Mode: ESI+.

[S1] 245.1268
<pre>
130.0633 131
167.0712 256 C12H9N+•
168.0790 197 C12H10N+ loss of C2H7NO2
170.0940 152
171.1018 235
172.1100 929
182.0945 468 C13H12N+ loss of CH5NO2
188.0686 180 C11H10NO2+ loss of C3H7N
228.1004 1000 C14H14NO2+ loss of NH3
245.1265 872 C14H17N2O2+ (precursor)
</pre>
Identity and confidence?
Ion C14H17N2O2+, likely [M+H]+ of C14H16N2O2; structure open. Likely class: Harmala alkaloids. Confidence 0.79. Observed at 2.3 min.
Possible structures for C14H16N2O2 [M+H]+ (probability): CC1(C)NC(C(=O)O)Cc2c1[nH]c1ccccc21 (0.40) | CCC1NC(C(=O)O)Cc2c1[nH]c1ccccc21 (0.26) | none of these (0.34)

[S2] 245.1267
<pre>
116.0690 123
157.0859 143
167.0711 179
168.0783 385
170.0938 180
171.1029 307 C12H13N+•
172.1107 1000 C12H14N+ loss of C2H3NO2
182.0939 551
228.1000 595 C14H14NO2+ loss of NH3
245.1262 798 C14H17N2O2+ (precursor)
</pre>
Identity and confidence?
Tentative composition C14H17N2O2+. Another ion of the same compound would help confirm this. Confidence 0.50. Observed at 2.3 min.

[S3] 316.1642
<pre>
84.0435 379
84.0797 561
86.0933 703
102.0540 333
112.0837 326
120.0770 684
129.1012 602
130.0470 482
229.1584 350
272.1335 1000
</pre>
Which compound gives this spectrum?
By mass alone: 102.0540 C4H8NO2+, 84.0797 C5H10N+. Observed at 2.3 min.

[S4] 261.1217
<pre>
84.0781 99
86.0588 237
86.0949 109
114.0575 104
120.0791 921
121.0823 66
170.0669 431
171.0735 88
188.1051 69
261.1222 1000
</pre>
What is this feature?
Ion formula C14H17N2O3+; adduct and structure open. This scan alone may not settle the call. Observed at 2.4 min.

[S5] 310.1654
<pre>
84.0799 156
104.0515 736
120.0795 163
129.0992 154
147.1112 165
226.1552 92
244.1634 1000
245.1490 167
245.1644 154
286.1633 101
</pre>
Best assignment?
By mass alone: 84.0799 C5H10N+. Observed at 2.4 min.

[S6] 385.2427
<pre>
84.0816 214 C5H10N+
86.0958 476 C5H12N+
110.0706 214 C5H8N3+
120.0758 172 C3H10N3O2+
127.0862 249 C6H11N2O+
136.0724 203
169.1315 224
215.1358 1000
272.1594 448 C12H22N3O4+
385.2402 231 C18H33N4O5+ (precursor)
</pre>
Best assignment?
Ion C18H33N4O5+, likely [M+H]+ of C18H32N4O5; structure open. This scan alone may not settle the call. Confidence 0.72. Observed at 2.4 min.

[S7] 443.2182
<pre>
84.0434 286 C4H6NO+
84.0785 349
86.0936 1000
110.0690 782
116.0695 932 C5H10NO2+
120.0788 930
129.1007 538 C6H13N2O+
320.1642 392 C21H22NO2+
371.6837 612
372.1912 358 C22H28O5+•
</pre>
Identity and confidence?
Tentative composition C24H31N2O6+. This spectrum alone may not be enough to confirm it. Confidence 0.64. Observed at 2.4 min.

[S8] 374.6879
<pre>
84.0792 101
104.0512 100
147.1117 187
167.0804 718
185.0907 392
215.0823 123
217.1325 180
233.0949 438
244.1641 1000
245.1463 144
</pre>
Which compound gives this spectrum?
By mass alone: 147.1117 C6H15N2O2+. Observed at 2.4 min.

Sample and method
Source given for the study: Homo sapiens
Acquired on: maXis
Strain: Propionibacterium acnes HL078PA1
Medium: reinforced clostridial medium
Extract: SPE, 100% methanol elution
Method: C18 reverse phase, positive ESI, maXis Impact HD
Setting: anaerobic
Material: culture supernatant
Dataset: HMP cultures full set
